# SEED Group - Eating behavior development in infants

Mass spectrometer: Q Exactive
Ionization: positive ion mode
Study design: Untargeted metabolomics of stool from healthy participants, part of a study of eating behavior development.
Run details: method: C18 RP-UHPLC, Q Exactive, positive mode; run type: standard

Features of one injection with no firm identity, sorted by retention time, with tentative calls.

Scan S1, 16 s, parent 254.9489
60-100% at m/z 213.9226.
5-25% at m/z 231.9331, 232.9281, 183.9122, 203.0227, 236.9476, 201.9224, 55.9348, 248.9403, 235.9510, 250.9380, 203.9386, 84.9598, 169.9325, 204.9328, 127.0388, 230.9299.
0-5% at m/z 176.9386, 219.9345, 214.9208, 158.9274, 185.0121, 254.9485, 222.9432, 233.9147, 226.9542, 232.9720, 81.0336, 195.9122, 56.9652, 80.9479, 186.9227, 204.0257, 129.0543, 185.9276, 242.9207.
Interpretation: Likely inorganic or metal-containing ion. (p = 0.80)

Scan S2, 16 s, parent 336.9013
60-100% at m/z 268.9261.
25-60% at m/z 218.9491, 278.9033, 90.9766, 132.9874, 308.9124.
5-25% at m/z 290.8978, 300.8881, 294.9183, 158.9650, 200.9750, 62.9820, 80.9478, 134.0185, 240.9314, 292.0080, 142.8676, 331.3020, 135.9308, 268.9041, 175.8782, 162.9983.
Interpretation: Likely inorganic or metal-containing ion. (p = 0.65)

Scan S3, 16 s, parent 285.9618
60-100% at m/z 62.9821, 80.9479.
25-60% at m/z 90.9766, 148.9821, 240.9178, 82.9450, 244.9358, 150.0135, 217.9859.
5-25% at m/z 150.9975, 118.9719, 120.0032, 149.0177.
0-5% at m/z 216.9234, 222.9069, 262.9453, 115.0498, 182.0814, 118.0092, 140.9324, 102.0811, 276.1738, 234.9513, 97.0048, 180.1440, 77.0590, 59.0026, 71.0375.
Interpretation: Likely inorganic or metal-containing ion. (p = 0.65)

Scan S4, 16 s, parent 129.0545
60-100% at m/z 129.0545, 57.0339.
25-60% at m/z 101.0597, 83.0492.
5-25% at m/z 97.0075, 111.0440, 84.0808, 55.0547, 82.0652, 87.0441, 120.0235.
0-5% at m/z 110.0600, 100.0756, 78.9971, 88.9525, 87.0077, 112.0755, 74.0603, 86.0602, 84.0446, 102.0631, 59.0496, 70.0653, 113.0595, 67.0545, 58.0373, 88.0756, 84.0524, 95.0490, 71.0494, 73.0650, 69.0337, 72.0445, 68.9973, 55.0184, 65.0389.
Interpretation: Losses from the precursor: H2O to 111.0440, CO to 101.0597, CH2O2 to 83.0492, C2H2O3 to 55.0547. Small ions: 87.0441 C4H7O2+, 83.0492 C5H7O+, 57.0339 C3H5O+, 55.0547 C4H7+.

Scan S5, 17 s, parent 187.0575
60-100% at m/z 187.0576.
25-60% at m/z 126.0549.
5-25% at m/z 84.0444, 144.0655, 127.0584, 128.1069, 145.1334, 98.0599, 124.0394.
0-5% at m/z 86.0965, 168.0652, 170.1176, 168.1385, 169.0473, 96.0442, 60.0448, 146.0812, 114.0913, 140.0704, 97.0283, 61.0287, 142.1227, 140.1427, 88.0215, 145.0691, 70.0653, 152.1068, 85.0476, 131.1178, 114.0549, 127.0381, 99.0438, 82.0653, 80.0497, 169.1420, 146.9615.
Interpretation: Best ion formula, uncertain: C6H12NaO5+. This scan alone may not settle the call.

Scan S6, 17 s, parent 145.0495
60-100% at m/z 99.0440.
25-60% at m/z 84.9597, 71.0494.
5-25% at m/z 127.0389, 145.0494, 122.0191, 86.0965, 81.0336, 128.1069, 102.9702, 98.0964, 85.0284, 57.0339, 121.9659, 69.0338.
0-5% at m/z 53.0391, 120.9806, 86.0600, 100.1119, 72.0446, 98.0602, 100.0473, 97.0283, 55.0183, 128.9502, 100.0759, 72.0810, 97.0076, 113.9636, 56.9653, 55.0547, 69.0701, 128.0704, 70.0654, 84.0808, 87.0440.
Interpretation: Losses from the precursor: H2O to 127.0389, CH2O2 to 99.0440, CH2O2 + H2O to 81.0336, C2H2O3 to 71.0494. Small ions: 85.0284 C4H5O2+, 81.0336 C5H5O+, 71.0494 C4H7O+, 69.0338 C4H5O+, 57.0339 C3H5O+.

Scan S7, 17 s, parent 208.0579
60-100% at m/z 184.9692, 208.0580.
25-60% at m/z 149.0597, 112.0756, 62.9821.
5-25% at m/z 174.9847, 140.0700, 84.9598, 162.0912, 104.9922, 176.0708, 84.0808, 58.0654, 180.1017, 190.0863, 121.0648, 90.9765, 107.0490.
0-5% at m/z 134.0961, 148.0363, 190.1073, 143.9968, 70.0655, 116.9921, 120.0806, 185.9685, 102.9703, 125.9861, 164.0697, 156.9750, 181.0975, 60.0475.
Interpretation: Composition C8H11NNaO4+; not identified further. This ion alone may not settle the call.

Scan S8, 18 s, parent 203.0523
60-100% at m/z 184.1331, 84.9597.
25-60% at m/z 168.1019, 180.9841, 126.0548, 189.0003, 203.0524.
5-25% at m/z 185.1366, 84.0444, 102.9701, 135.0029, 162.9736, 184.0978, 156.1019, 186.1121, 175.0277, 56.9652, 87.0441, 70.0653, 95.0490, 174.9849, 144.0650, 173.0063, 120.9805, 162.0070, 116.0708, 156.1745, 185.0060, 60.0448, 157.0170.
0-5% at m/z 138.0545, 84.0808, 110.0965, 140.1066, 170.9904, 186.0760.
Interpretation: Best ion formula, uncertain: C6H12NaO6+. This scan alone may not settle the call. Some main peaks are unassigned, so the spectrum may be mixed.

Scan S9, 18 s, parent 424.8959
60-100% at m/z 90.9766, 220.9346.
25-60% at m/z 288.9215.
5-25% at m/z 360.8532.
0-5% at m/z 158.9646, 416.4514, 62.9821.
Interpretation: Likely inorganic or metal-containing ion. This scan alone may not settle the call. (p = 0.77)

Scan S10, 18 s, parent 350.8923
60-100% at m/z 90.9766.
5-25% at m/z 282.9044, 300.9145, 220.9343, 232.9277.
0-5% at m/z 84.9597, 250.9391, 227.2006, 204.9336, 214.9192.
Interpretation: Likely inorganic or metal-containing ion. (p = 0.80)

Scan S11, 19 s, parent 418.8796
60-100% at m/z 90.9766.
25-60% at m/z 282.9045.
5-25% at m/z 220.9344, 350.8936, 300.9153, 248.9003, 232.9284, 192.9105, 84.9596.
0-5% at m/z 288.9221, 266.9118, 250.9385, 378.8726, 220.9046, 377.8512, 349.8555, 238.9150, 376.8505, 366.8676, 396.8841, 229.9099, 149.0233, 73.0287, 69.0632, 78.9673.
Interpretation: Likely inorganic or metal-containing ion. (p = 0.80)

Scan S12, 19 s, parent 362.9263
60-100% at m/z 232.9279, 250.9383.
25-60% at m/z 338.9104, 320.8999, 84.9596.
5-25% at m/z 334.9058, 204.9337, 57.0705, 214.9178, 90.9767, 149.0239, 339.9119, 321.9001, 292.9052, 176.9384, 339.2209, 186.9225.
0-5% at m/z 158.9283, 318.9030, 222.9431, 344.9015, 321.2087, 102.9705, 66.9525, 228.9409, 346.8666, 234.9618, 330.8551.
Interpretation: Likely inorganic or metal-containing ion. (p = 0.80)

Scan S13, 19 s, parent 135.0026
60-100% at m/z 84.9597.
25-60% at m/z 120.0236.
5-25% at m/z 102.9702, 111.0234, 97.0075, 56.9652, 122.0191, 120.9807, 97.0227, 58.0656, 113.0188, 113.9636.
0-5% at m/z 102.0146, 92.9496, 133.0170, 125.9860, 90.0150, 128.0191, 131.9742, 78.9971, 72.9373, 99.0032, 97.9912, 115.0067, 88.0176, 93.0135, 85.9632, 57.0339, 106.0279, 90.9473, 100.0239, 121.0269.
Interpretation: Best ion formula, uncertain: C2H3N2O5+. Possibly formed in the source. Some main peaks are unassigned, so the spectrum may be mixed.

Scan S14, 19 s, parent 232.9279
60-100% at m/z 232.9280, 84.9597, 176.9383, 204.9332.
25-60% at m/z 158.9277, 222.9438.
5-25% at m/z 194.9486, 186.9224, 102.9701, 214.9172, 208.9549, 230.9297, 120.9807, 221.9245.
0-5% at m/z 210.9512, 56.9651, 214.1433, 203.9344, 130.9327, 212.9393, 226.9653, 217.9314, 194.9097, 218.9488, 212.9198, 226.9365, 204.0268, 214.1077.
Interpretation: Likely inorganic or metal-containing ion. (p = 0.80)

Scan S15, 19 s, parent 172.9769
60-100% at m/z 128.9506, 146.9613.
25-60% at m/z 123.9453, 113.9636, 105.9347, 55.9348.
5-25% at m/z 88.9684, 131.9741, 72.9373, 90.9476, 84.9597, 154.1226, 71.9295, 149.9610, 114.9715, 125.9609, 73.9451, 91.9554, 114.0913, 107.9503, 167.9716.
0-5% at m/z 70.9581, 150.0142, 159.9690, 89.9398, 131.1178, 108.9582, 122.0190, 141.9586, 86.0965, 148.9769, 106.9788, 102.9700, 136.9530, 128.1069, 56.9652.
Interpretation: Likely inorganic or metal-containing ion. (p = 0.80)

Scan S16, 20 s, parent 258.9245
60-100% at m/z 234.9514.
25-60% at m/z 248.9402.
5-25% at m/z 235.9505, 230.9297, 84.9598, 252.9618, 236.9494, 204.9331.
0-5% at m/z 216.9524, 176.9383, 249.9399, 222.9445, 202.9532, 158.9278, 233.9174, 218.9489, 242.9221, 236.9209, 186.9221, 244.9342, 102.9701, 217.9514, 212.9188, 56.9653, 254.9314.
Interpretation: Likely inorganic or metal-containing ion. (p = 0.80)
